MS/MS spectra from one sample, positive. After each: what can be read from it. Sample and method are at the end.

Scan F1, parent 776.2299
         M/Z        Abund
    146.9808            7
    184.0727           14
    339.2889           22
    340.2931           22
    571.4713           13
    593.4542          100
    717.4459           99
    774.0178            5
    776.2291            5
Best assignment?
Reads as siloxane background ion. This scan alone may not settle the call. Elutes at 5.6 min.

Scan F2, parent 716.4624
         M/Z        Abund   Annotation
    124.9999            4
    162.9534            7
    184.0723          100
    495.4391            3
    517.4265            3
    575.5085            6
    657.3878           46 C33H63KO8P+ loss of C3H9N
    716.4699           90 C36H72KNO8P+ precursor
Identity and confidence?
Tentatively the lipid PC 28:0 (C36H72NO8P, [M+K]+). Elutes at 5.3 min.

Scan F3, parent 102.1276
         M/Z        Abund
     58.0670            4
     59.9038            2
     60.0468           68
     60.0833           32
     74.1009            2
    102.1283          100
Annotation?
Best ion formula, uncertain: C6H16N+. Elutes at 5.4 min.

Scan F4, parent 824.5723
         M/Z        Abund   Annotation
    184.0737            2
    339.2906            2  C21H39O3+
    340.2952            2 C22H39NNa+
    387.2900            1
    388.2938            1
    601.5143            1
    625.5187           11
    638.5249            2
    639.5270            8
    641.5097            9
    737.4412            2
    764.4816            2
    765.5034           14 C41H75NaO9P+ loss of C3H9N
    824.5736          100 C44H84NNaO9P+ precursor
What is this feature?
Tentatively the lipid PC 36:2;O (C44H84NO9P, [M+Na]+). Elutes at 5.5 min.

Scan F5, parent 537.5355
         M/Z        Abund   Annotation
    281.2948          100  C18H37N2+
    282.2793           94  C18H36NO+
    282.9728            2
    299.3056           73 C18H39N2O+
    519.5259            8 C34H67N2O+ loss of H2O
    535.8121            4
    537.5360           69 C34H69N2O2+ precursor
What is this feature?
Likely N-[2-(hexadecanoylamino)ethyl]hexadecanamide, CCCCCCCCCCCCCCCC(=O)NCCNC(=O)CCCCCCCCCCCCCCC or a close isomer (C34H68N2O2, [M+H]+). Class: Fatty Acyls. Elutes at 7.1 min.
Candidates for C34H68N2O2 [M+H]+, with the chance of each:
N-[2-(hexadecanoylamino)ethyl]hexadecanamide, CCCCCCCCCCCCCCCC(=O)NCCNC(=O)CCCCCCCCCCCCCCC, p=0.72
2-hexyl-N-[2-(2-hexyldecanoylamino)ethyl]decanamide, CCCCCCCCC(CCCCCC)C(=O)NCCNC(=O)C(CCCCCC)CCCCCCCC, p=0.04
none of these, p=0.24

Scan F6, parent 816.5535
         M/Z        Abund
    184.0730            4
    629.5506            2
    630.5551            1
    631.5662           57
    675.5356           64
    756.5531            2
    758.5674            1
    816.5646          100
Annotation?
Best ion formula, uncertain: C45H80NNaO8P+. This spectrum alone may not be enough to confirm it. Elutes at 6.6 min.

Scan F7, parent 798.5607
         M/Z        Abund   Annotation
    146.9812            1 C2H5NaO4P+
    184.0730            2
    339.2877            1
    391.2845            1
    457.2033            1
    599.5012            2
    613.5161            2
    615.4957           17
    711.4246            2
    739.4877           16 C39H73NaO9P+ loss of C3H9N
    780.5537            1
    781.4604            1
    798.5640          100 C42H82NNaO9P+ precursor
What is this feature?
Probably PC 34:1;O, C42H82NO9P, as [M+Na]+. Elutes at 5.3 min.

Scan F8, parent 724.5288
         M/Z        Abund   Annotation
    203.1787            3    C15H23+
    266.2858            2   C18H36N+
    269.2258            2    C20H29+
    279.2692            2
    361.2742           51  C23H37O3+
    364.2615           31
    438.2963            1
    484.2835            2
    583.5065            9 C39H67O3+ loss of C2H8NO4P
    724.5287          100 C41H75NO7P+ precursor
Which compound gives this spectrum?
Tentatively the lipid PE O-36:5 (C41H74NO7P, [M+H]+). Elutes at 6.7 min.

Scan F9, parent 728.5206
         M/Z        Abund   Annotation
    146.9814            4 C2H5NaO4P+
    184.0729            1
    523.4727            6
    545.4551           12
    545.5090            3
    668.4999            1
    669.4486           18 C35H67NaO8P+ loss of C3H9N
    669.5000            6
    726.1856            1
    728.5234          100 C38H76NNaO8P+ precursor
Best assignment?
Best ion formula, uncertain: C38H76NNaO8P+. Class: Glycerophospholipids. This scan alone may not settle the call. Elutes at 6.1 min.

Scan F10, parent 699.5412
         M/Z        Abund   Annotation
    146.9808            2
    494.4924            2
    516.4758           19
    640.4684           39 C34H68NNaO6P+ loss of C3H9N
    697.2896            1
    699.5427          100 C37H77N2NaO6P+ precursor
Annotation?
Likely formula C37H77N2O6P ([M+Na]+, ion C37H77N2NaO6P+). Elutes at 5.4 min.

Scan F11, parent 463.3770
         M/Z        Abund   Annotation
    137.0598            4    C8H9O2+
    139.0752            4   C8H11O2+
    165.0904            5  C10H13O2+
    167.0712            6   C9H11O3+
    177.0889           19
    338.3431            8
    399.3609           13 C28H47O+ loss of CH2O2 + H2O
    403.3518            4
    409.3375            4
    417.3702           15 C28H49O2+ loss of CH2O2
    427.3644           13
    445.3661           58 C29H49O3+ loss of H2O
    446.1201            5
    463.3750          100 C29H51O4+ precursor
Identity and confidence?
Likely formula C29H50O4 ([M+H]+, ion C29H51O4+). Elutes at 5.5 min.
Candidates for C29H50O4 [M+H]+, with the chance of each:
CC1=C(C)C(=O)C2(CCC(C)(O)CCCC(C)CCCC(C)CCCC(C)C)OC2(C)C1=O, p=0.12
Alpha-Tocospiro A, CC(=O)C1(O)C(C)=C(C)C(=O)C12CCC(C)(CCCC(C)CCCC(C)CCCC(C)C)O2, p=0.11
CC1=C(CCC(C)(O)CCCC(C)CCCC(C)CCCC(C)C)C(=O)C2(C)OC2(C)C1=O, p=0.11
CC(=O)C12OC(C)(CCCC(C)CCCC(C)CCCC(C)C)CCC1(O)C(=O)C(C)=C2C, p=0.05
CC1=C2CCC(C)(CCCC(C)CCCC(C)CCCC(C)C)OC23OC3(C)C(C)(O)C1=O, p=0.03
none of these, p=0.58

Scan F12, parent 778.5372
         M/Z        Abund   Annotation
    146.9809            2 C2H5NaO4P+
    184.0724            1
    573.4880            4
    595.4699           21
    719.4637           23 C39H69NaO8P+ loss of C3H9N
    776.0300            1
    778.5383          100 C42H78NNaO8P+ precursor
Best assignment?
Best ion formula, uncertain: C42H78NNaO8P+. Class: Glycerophospholipids. Elutes at 6.0 min.

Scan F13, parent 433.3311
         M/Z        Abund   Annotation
     57.0739           14
     71.0860           22     C5H11+
     85.1020           18     C6H13+
     99.1164            1
    127.1476           12     C9H19+
    141.1613            8
    149.0228           56    C8H5O3+
    167.0305            4
    275.1630            8 C17H23O3+ loss of C10H22O
    275.1769            4
    289.1762           11
    293.1717            3
    307.1920            9 C18H27O4+ loss of C9H18
    433.3281          100 C27H45O4+ precursor
Best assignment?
Likely formula C27H44O4 ([M+H]+, ion C27H45O4+). Class: Benzene and substituted derivatives. Elutes at 5.2 min.
Candidates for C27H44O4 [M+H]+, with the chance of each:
2-O-decyl 1-O-nonyl benzene-1,2-dicarboxylate, CCCCCCCCCCOC(=O)c1ccccc1C(=O)OCCCCCCCCC, p=0.30
CC(C)CCCCCCCOC(=O)c1ccccc1C(=O)OCCCCCCC(C)C, p=0.03
CC(CCCOC(=O)c1ccccc1C(=O)OCCC(C)CC(C)(C)C)CC(C)(C)C (in silico), p=0.03
none of these, p=0.64

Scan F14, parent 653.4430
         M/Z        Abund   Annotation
    105.0694            2      C8H9+
    119.0861           14     C9H11+
    184.0708            2
    533.3422            2 C31H49O7+ loss of C9H12
    653.4398          100 C40H61O7+ precursor
Which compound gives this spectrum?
Best ion formula, uncertain: C40H61O7+. This ion alone may not settle the call. Elutes at 5.5 min.

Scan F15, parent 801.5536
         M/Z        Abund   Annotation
    203.1422            3
    219.1734          100   C15H23O+
    728.4619            5 C44H62N3O6+ loss of C4H11N
    784.5250           24 C48H70N3O6+ loss of NH3
    801.5504           56 C48H73N4O6+ precursor
What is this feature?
Tentatively Irganox 3114, CC(C)(C)c1cc(Cn2c(=O)n(Cc3cc(C(C)(C)C)c(O)c(C(C)(C)C)c3)c(=O)n(Cc3cc(C(C)(C)C)c(O)c(C(C)(C)C)c3)c2=O)cc(C(C)(C)C)c1O (C48H69N3O6, [M+NH4]+). Class: Benzene and substituted derivatives. Elutes at 5.7 min.
Candidates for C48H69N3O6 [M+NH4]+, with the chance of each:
Irganox 3114, CC(C)(C)c1cc(Cn2c(=O)n(Cc3cc(C(C)(C)C)c(O)c(C(C)(C)C)c3)c(=O)n(Cc3cc(C(C)(C)C)c(O)c(C(C)(C)C)c3)c2=O)cc(C(C)(C)C)c1O, p=0.66
none of these, p=0.34

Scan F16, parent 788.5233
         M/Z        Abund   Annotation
    164.0075            3 C2H8NNaO4P+
    184.0727            8
    185.0757            3
    186.0771            3  C8H12NO4+
    187.0802            1
    339.2895            1
    463.2223            1
    603.5353            3
    625.5197            3
    647.5017           24
    665.5129            1
    745.4789           13 C41H71NaO8P+ loss of C2H5N
    785.9775            1
    788.5237          100 C43H76NNaO8P+ precursor
Best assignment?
Best ion formula, uncertain: C43H76NNaO8P+. Elutes at 6.5 min.

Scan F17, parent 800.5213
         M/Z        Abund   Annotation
    146.9814            1 C2H5NaO4P+
    184.0728            5
    413.2030            1
    595.4716            2
    617.4546           18
    617.5115            1
    640.4644            1
    659.5336            1
    699.5479            1
    741.4472           18 C41H67NaO8P+ loss of C3H9N
    741.5281            1
    782.5717            2
    797.9232            1
    800.5204          100 C44H76NNaO8P+ precursor
What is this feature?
Tentatively the lipid PC 36:6 (C44H76NO8P, [M+Na]+). Elutes at 5.4 min.

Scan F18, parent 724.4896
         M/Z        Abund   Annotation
    146.9810            5 C2H5NaO4P+
    519.4409            5
    540.4750           13
    541.4230           12
    541.4772           63
    664.4644           11 C36H68NNaO6P+ loss of C2H4O2
    665.4110           12 C35H63NaO8P+ loss of C3H9N
    665.4700          100
    722.2012            2
Annotation?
Best ion formula, uncertain: C38H72NNaO8P+. Elutes at 5.3 min.

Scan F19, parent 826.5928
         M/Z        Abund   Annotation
    184.0729            5 C5H15NO4P+
    572.2858            1
    642.4975            1
    643.4630            3
    643.5236           11
    699.5408            1
    739.4248            1
    766.4585            2
    767.4633            4
    767.5196            7 C43H76O9P+ loss of C3H9N
    767.5599            1 C44H80O8P+ loss of C2H5NO
    808.5909            4 C46H83NO8P+ loss of H2O
    823.9360            1
    826.5933          100 C46H85NO9P+ precursor
Which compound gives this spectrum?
Tentatively the lipid PC 38:4;O (C46H84NO9P, [M+H]+). This ion alone may not settle the call. Elutes at 5.4 min.

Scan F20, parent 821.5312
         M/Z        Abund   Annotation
    184.0712            1
    311.2324            1
    339.2891           43  C21H39O3+
    385.2732           18
    387.2930            1
    393.3001            2
    557.2874            2 C28H46O9P+
    638.4879            4
    649.5182            4
    697.5156            2 C40H74O7P+ loss of C6H4O3
    762.4705            9
    785.5168            2
    803.5274            6 C46H76O9P+ loss of H2O
    821.5373          100 C46H78O10P+ precursor
Annotation?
Best ion formula, uncertain: C46H78O10P+. Elutes at 5.1 min.

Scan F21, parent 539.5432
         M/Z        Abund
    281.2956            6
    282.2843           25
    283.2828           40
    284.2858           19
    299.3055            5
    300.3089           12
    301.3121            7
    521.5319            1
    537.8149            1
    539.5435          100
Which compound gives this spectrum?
Best ion formula, uncertain: C34H69N2O2+. The selected precursor is its M+2 isotope peak. Elutes at 7.2 min.

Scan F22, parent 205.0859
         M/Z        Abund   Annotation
     57.0735            3
     65.0389            2
     93.0365            3
    121.0271           13 C7H5O2+ loss of C5H8O
    122.9427            8
    131.0788            2
    149.0224          100 C8H5O3+ loss of C4H8
    163.9690           13
    170.9663            2
Annotation?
Likely Monobutyl phthalate, CCCCOC(=O)c1ccccc1C(=O)O or a close isomer (C12H14O4, [M+H-H2O]+). Class: Benzene and substituted derivatives. Elutes at 7.1 min.
Candidates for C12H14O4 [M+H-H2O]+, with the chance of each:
Monobutyl phthalate, CCCCOC(=O)c1ccccc1C(=O)O, p=0.39
none of these, p=0.61

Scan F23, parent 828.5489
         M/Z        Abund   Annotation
    146.9803            1
    184.0730            8
    185.0745            1
    524.3640            1
    600.5083            1
    623.5012            2
    629.5493            9
    641.5521            1
    643.5544            6
    645.4863           13
    769.4782           14 C43H71NaO8P+ loss of C3H9N
    770.5665            1
    810.6022            4
    828.5538          100 C46H80NNaO8P+ precursor
Annotation?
Likely formula C46H80NO8P ([M+Na]+, ion C46H80NNaO8P+). Class: Glycerophospholipids. Elutes at 6.2 min.

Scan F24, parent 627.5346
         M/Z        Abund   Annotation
     81.0716            1
     93.0711            1      C7H9+
     95.0870            1
    121.1021            1     C9H13+
    135.1181            1    C10H15+
    203.1804            1    C15H23+
    205.1963            1    C15H25+
    265.2536            2   C18H33O+
    271.2437            1    C20H31+
    339.2914           19  C21H39O3+
    341.3075           12  C21H41O3+
    393.3024            1  C24H41O4+
    625.5198            1
    627.5367          100 C41H71O4+ precursor
What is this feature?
Best ion formula, uncertain: C41H71O4+. Class: Glycerolipids. Elutes at 6.9 min.

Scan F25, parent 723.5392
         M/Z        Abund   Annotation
    146.9803            1
    528.4747            1
    540.4747           23
    664.4681           31 C36H68NNaO6P+ loss of C3H9N
    723.5424          100 C39H77N2NaO6P+ precursor
What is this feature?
Tentatively the lipid SM 34:2;O2 (C39H77N2O6P, [M+Na]+). Elutes at 5.5 min.

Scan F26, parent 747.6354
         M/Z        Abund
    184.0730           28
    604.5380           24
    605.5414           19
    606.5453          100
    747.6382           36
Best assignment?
Tentative formulas, best first: C42H88N2O6P+ 0.15. Elutes at 7.0 min.

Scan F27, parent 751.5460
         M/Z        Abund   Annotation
    327.2892            5  C20H39O3+
    339.2856            2
    575.5043           33 C37H67O4+ loss of C3H13O6P
    579.5356          100 C37H71O4+ loss of C3H9O6P
    751.5468            5 C40H80O10P+ precursor
Annotation?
Best ion formula, uncertain: C40H80O10P+. Elutes at 6.4 min.

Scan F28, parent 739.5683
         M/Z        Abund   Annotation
    146.9824            1
    534.5229            1
    549.4861            1
    550.4898            2
    556.5063           16
    597.4886            1
    598.4906           15
    680.4996           25 C37H72NNaO6P+ loss of C3H9N
    739.5708          100 C40H81N2NaO6P+ precursor
What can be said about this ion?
Likely formula C40H81N2O6P ([M+Na]+, ion C40H81N2NaO6P+). Class: Sphingolipids. Elutes at 6.1 min.

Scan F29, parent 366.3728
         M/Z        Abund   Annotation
     69.0785            2
     83.0877            3
     88.1120           93    C5H14N+
     89.1144            2
     95.0849            3
     97.1047            3
    123.1184            2
    128.1070            2
    138.0544            2
    204.0869            4
    307.3085            3
    331.3373            2
    349.3457           18 C24H45O+ loss of NH3
    366.3730          100 C24H48NO+ precursor
What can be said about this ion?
[M+H]+ of C24H47NO; a weak lead is N-pentylnonadec-9-enamide, CCCCCCCCCC=CCCCCCCCC(=O)NCCCCC or something close to it. Elutes at 5.4 min.
Candidates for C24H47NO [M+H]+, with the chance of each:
N-pentylnonadec-9-enamide, CCCCCCCCCC=CCCCCCCCC(=O)NCCCCC, p=0.15
none of these, p=0.85

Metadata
Method: QTOF positive mode
Run type: pooled QC
Dataset: Metabolomics Workbench ST000685 - GNPS - Lipidomics analysis for human liver cell lines
Keywords: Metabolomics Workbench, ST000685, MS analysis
